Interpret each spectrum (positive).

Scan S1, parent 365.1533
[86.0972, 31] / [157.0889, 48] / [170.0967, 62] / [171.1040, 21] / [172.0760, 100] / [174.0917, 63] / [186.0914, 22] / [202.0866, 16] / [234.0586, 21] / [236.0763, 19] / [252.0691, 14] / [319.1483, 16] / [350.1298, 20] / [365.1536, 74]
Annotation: [M+H]+ of C18H24N2O4S; a weak lead is CC(C)CC(NS(=O)(=O)c1cccc2c(N(C)C)cccc12)C(=O)O or something close to it. (p = 0.52). RT = 25.9 min.
Fragment ions: 86.0972 = C5H12N+; 157.0889 = C11H11N+•; 172.0760 = C11H10NO+; 186.0914 = C12H12NO+; 202.0866 = C12H12NO2+; 234.0586 = C12H12NO2S+; 252.0691 = C12H14NO3S+; 319.1483 = C17H23N2O2S+; 350.1298 = C17H22N2O4S+•; 365.1536 = precursor
Structure candidates for C18H24N2O4S [M+H]+, most likely first: CC(C)CC(NS(=O)(=O)c1cccc2c(N(C)C)cccc12)C(=O)O (0.34); CCC(C)C(NS(=O)(=O)c1cccc2c(N(C)C)cccc12)C(=O)O (0.14); something else (0.52)

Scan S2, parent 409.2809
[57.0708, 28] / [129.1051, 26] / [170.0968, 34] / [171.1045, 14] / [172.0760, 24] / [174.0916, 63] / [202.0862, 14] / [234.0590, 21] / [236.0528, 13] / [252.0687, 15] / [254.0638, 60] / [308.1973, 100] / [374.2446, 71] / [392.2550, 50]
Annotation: Ion formula probably C21H37N4O4+. Another ion of the same compound would help confirm this. (p = 0.62). RT = 26.0 min.
Fragment ions: 57.0708 = C4H9+; 172.0760 = C11H10NO+; 202.0862 = C10H10N4O+•; 308.1973 = C16H26N3O3+; 374.2446 = C21H32N3O3+; 392.2550 = C21H34N3O4+

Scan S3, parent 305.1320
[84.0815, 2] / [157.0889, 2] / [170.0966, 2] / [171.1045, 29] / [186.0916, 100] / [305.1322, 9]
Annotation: Ion C16H21N2O2S+, likely [M+H]+ of C16H20N2O2S; structure open. (p = 0.77). RT = 26.0 min.
Fragment ions: 186.0916 = C12H12NO+; 305.1322 = precursor

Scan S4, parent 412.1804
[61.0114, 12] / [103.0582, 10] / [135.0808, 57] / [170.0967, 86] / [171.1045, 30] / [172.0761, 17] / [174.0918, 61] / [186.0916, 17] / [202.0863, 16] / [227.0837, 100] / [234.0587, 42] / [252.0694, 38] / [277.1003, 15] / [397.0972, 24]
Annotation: No confident formula. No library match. RT = 26.0 min

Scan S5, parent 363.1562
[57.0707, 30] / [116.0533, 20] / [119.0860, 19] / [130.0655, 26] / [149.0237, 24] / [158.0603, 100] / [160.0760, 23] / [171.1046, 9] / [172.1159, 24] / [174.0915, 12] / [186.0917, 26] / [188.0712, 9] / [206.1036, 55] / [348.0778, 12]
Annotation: [M+H]+ of C19H26N2OS2, probably (8-hydroxyquinolin-7-yl)methyl N,N-dibutylcarbamodithioate, CCCCN(CCCC)C(=S)SCc1ccc2cccnc2c1O. (p = 0.71). RT = 26.0 min.
Fragment ions: 57.0707 = C4H9+ from *CCCC; 116.0533 = C5H10NS+; 119.0860 = C9H11+; 130.0655 = C9H8N+; 158.0603 = C10H8NO+ from *Cc1ccc2cccnc2c1O; 160.0760 = C10H10NO+ from *Cc1ccc2cccnc2c1O; 172.1159 = C9H18NS+ from *C(=S)N(CCCC)CCCC; 186.0917 = C12H12NO+; 206.1036 = C9H20NS2+ from *SC(=S)N(CCCC)CCCC
Structure candidates for C19H26N2OS2 [M+H]+, most likely first: (8-hydroxyquinolin-7-yl)methyl N,N-dibutylcarbamodithioate, CCCCN(CCCC)C(=S)SCc1ccc2cccnc2c1O (0.71); something else (0.29)

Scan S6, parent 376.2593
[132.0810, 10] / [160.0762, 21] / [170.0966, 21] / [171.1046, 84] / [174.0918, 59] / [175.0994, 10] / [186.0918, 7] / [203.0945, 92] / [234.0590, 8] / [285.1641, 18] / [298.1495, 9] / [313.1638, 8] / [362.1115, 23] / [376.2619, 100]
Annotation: Low-mass fragments fit 132.0810 C9H10N+. Ranked ion formulas (unconfirmed): C21H34N3O3+ (69% of fragment height). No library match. RT = 26.0 min

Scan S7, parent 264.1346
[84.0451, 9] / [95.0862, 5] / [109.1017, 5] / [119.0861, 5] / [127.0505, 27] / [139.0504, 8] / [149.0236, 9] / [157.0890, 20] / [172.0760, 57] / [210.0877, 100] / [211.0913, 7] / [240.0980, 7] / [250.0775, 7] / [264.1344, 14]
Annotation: Ion formula probably C13H18N3O3+. This spectrum alone may not be enough to confirm it. (p = 0.56). RT = 26.0 min.
Fragment ions: 84.0451 = C4H6NO+; 95.0862 = C7H11+; 109.1017 = C8H13+; 119.0861 = C9H11+; 127.0505 = C5H7N2O2+; 139.0504 = C6H7N2O2+; 149.0236 = C8H5O3+; 157.0890 = C11H11N+•; 172.0760 = C11H10NO+; 210.0877 = C9H12N3O3+; 264.1344 = precursor

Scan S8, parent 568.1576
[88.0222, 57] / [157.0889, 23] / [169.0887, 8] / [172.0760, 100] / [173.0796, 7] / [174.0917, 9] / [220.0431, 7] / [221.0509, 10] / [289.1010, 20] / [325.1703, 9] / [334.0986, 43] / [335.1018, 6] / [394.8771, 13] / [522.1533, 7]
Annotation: Ranked ion formulas (unconfirmed): C28H30N3O6S2+ (89% of fragment height). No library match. RT = 26.0 min

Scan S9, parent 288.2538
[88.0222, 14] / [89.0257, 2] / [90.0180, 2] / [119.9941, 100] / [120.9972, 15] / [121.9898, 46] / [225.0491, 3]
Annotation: Ion formula probably C16H34NO3+. Some main peaks are unassigned, so the spectrum may be mixed. RT = 26.0 min

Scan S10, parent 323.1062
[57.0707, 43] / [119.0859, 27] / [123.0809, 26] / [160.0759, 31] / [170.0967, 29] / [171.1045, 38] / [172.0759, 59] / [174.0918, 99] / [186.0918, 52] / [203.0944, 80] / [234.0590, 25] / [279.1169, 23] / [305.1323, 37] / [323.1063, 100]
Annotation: Ion C15H19N2O4S+, likely [M+H]+ of C15H18N2O4S; structure open. Class: Naphthalenes. (p = 0.80). RT = 26.0 min.
Fragment ions: 57.0707 = C4H9+; 119.0859 = C9H11+; 123.0809 = C8H11O+; 160.0759 = C10H10NO+; 172.0759 = C11H10NO+; 186.0918 = C12H12NO+; 203.0944 = C12H13NO2+•; 234.0590 = C12H12NO2S+; 279.1169 = C14H19N2O2S+; 323.1063 = precursor

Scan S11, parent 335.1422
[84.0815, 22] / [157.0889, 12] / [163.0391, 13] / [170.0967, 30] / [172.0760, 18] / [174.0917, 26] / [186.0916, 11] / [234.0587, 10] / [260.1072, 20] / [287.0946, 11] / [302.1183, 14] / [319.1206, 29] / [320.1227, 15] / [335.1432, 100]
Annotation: [M+H]+ of C17H22N2O3S; a weak lead is 1-[5-(dimethylamino)naphthalen-1-yl]sulfonylpiperidin-3-ol, CN(C)c1cccc2c(S(=O)(=O)N3CCCC(O)C3)cccc12 or something close to it. (p = 0.52). RT = 26.0 min.
Fragment ions: 84.0815 = C5H10N+; 157.0889 = C11H11N+•; 163.0391 = C9H7O3+; 172.0760 = C11H10NO+; 186.0916 = C12H12NO+; 234.0587 = C12H12NO2S+; 335.1432 = precursor
Structure candidates for C17H22N2O3S [M+H]+, most likely first: 1-[5-(dimethylamino)naphthalen-1-yl]sulfonylpiperidin-3-ol, CN(C)c1cccc2c(S(=O)(=O)N3CCCC(O)C3)cccc12 (0.41); 1-[5-(dimethylamino)naphthalen-1-yl]sulfonylpiperidin-4-ol, CN(C)c1cccc2c(S(=O)(=O)N3CCC(O)CC3)cccc12 (0.17); CN(C)c1cccc2c(S(=O)(=O)N3CCCC3CO)cccc12 (0.04); something else (0.38)

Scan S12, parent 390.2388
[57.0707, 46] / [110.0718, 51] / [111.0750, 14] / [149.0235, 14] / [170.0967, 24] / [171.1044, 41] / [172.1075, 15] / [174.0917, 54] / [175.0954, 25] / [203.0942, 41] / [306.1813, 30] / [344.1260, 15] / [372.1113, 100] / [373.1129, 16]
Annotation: Low-mass fragments fit 110.0718 C5H8N3+, 57.0707 C4H9+. No confident formula. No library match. RT = 26.0 min

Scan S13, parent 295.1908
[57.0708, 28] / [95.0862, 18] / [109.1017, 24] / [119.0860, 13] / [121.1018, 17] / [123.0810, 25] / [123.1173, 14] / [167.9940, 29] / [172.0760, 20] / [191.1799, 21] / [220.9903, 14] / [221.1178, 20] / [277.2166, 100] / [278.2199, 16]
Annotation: Ion formula C17H27O4+; adduct and structure open. (p = 0.94). RT = 26.0 min.
Fragment ions: 57.0708 = C4H9+; 95.0862 = C7H11+; 109.1017 = C8H13+; 119.0860 = C9H11+; 121.1018 = C9H13+; 123.0810 = C8H11O+; 123.1173 = C9H15+; 191.1799 = C14H23+; 221.1178 = C13H17O3+

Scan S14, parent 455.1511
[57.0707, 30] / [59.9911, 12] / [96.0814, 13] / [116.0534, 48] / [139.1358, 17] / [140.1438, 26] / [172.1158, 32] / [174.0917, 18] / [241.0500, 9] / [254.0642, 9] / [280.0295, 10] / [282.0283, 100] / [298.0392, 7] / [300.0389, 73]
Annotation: Low-mass fragments fit 140.1438 C9H18N+, 96.0814 C6H10N+, 57.0707 C4H9+. No confident formula. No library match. RT = 26.0 min

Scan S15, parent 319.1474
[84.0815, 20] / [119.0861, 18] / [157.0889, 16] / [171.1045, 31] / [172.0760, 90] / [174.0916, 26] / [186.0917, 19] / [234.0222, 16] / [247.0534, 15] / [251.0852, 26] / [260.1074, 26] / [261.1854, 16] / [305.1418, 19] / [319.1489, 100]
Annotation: [M+H]+ of C17H22N2O2S; best candidate, uncertain: N,N-dimethyl-5-piperidin-1-ylsulfonylnaphthalen-1-amine, CN(C)c1cccc2c(S(=O)(=O)N3CCCCC3)cccc12. Class: Naphthalenes. This scan alone may not settle the call. (p = 0.64). RT = 26.0 min.
Fragment ions: 84.0815 = C5H10N+; 119.0861 = C9H11+; 157.0889 = C11H11N+•; 172.0760 = C11H10NO+; 186.0917 = C12H12NO+; 251.0852 = C12H15N2O2S+; 319.1489 = precursor
Structure candidates for C17H22N2O2S [M+H]+, most likely first: N,N-dimethyl-5-piperidin-1-ylsulfonylnaphthalen-1-amine, CN(C)c1cccc2c(S(=O)(=O)N3CCCCC3)cccc12 (0.64); something else (0.36)

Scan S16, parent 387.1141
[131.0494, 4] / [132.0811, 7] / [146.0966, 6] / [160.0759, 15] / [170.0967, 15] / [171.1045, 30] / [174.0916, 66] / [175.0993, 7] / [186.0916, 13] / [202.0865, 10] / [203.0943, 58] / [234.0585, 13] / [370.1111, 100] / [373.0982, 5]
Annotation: Low-mass fragments fit 146.0966 C10H12N+, 132.0811 C9H10N+. No confident formula. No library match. RT = 26.0 min

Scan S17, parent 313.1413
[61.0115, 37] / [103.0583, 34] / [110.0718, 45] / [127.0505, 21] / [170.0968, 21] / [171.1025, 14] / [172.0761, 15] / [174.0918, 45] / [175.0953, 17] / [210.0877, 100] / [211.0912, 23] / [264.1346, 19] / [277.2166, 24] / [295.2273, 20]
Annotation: Low-mass fragments fit 127.0505 C5H7N2O2+, 110.0718 C5H8N3+. Ranked ion formulas (unconfirmed): C15H17N6O2+ (65% of fragment height). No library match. RT = 26.0 min

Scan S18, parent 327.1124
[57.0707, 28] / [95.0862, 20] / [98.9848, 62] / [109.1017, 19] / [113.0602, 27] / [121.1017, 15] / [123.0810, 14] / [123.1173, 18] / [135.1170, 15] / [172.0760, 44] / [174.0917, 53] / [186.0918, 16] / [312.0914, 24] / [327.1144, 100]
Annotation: Low-mass fragments fit 135.1170 C10H15+, 123.1173 C9H15+, 123.0810 C8H11O+, 121.1017 C9H13+, 113.0602 C6H9O2+, 109.1017 C8H13+, 95.0862 C7H11+, 57.0707 C4H9+. No confident formula. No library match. RT = 26.0 min

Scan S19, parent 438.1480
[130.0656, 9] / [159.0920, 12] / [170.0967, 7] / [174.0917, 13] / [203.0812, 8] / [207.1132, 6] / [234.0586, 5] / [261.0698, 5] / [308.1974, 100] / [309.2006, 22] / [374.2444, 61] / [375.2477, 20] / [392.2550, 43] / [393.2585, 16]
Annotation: Low-mass fragments fit 159.0920 C10H11N2+, 130.0656 C9H8N+. No confident formula. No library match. RT = 26.0 min

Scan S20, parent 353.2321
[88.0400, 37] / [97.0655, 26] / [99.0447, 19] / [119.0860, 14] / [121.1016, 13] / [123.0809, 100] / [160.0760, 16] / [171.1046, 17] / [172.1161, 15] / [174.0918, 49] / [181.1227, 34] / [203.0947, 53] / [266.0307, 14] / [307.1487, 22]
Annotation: Ion formula probably C20H33O5+. Some main peaks are unassigned, so the spectrum may be mixed. RT = 26.0 min

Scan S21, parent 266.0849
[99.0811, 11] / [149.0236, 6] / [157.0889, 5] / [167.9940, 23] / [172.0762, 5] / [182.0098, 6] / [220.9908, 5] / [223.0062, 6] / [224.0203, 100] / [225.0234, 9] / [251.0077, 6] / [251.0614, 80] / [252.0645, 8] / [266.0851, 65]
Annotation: Ion formula probably C13H16NO3S+. This spectrum alone may not be enough to confirm it. RT = 26.0 min

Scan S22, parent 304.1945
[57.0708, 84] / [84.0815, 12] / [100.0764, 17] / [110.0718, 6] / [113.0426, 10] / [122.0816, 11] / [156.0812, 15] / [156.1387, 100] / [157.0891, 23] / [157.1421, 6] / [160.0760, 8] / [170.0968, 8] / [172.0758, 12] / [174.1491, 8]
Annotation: Ion formula probably C15H30NO3S+. (p = 0.58). RT = 26.0 min.
Fragment ions: 57.0708 = C4H9+; 84.0815 = C5H10N+; 100.0764 = C5H10NO+; 113.0426 = C6H9S+; 122.0816 = C4H12NO3+; 156.1387 = C9H18NO+; 174.1491 = C9H20NO2+

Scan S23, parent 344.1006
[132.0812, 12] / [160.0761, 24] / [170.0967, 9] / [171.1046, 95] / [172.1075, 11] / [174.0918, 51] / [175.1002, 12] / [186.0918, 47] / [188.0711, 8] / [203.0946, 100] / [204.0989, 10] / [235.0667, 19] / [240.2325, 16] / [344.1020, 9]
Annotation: Low-mass fragments fit 132.0812 C9H10N+. No confident formula. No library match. RT = 26.0 min

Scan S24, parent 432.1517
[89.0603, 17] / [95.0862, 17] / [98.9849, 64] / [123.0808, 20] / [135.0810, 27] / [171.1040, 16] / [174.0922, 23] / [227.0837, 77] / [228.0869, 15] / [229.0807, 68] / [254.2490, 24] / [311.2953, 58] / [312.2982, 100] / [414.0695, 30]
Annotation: Low-mass fragments fit 135.0810 C9H11O+, 123.0808 C8H11O+, 95.0862 C7H11+, 89.0603 C4H9O2+. No confident formula. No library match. RT = 26.0 min

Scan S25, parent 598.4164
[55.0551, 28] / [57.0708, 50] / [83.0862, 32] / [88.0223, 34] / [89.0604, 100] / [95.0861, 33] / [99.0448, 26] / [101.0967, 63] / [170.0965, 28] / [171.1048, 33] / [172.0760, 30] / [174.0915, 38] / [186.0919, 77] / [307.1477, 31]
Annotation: Low-mass fragments fit 101.0967 C6H13O+, 99.0448 C5H7O2+, 95.0861 C7H11+, 89.0604 C4H9O2+, 83.0862 C6H11+, 57.0708 C4H9+, 55.0551 C4H7+. No confident formula. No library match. RT = 26.0 min

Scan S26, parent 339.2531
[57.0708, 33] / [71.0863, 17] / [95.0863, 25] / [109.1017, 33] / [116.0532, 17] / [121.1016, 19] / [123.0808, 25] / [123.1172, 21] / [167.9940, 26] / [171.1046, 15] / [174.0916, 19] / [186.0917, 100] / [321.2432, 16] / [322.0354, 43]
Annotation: Ion formula C20H35O4+; adduct and structure open. (p = 0.99). RT = 26.0 min.
Fragment ions: 57.0708 = C4H9+; 71.0863 = C5H11+; 95.0863 = C7H11+; 109.1017 = C8H13+; 121.1016 = C9H13+; 123.0808 = C8H11O+; 123.1172 = C9H15+; 321.2432 = C20H33O3+

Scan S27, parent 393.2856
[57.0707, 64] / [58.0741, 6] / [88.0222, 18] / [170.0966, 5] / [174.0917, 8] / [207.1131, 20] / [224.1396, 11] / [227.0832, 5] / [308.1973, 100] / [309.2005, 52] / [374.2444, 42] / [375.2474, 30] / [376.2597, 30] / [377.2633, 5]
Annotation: Precursor loses NH3 to 376.2597. Low-mass fragments fit 57.0707 C4H9+. No confident formula. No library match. RT = 26.0 min

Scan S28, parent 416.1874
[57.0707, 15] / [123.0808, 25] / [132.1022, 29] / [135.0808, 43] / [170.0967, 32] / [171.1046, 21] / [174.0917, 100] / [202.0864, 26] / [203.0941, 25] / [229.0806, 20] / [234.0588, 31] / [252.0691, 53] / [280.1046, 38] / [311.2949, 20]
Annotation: Low-mass fragments fit 123.0808 C8H11O+, 57.0707 C4H9+. No confident formula. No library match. RT = 26.0 min

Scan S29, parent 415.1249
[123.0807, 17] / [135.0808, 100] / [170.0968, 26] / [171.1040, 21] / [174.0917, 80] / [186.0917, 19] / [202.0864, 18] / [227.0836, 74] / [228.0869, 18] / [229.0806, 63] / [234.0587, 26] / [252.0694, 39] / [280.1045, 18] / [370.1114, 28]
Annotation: Ranked ion formulas (unconfirmed): C20H20FN4O3S+ (89% of fragment height). Under C20H20FN4O3S+: peaks explained: 234.0587 C12H12NO2S+, 229.0806 C13H13N2S+, 202.0864 C12H12NO2+, 186.0917 C12H12NO+, 135.0808 C9H11O+, 123.0807 C8H11O+. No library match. RT = 26.1 min

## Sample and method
Source given for the study: environmental samples
Run details: material: fracking fluid; method: amino acid targeted analysis
Study: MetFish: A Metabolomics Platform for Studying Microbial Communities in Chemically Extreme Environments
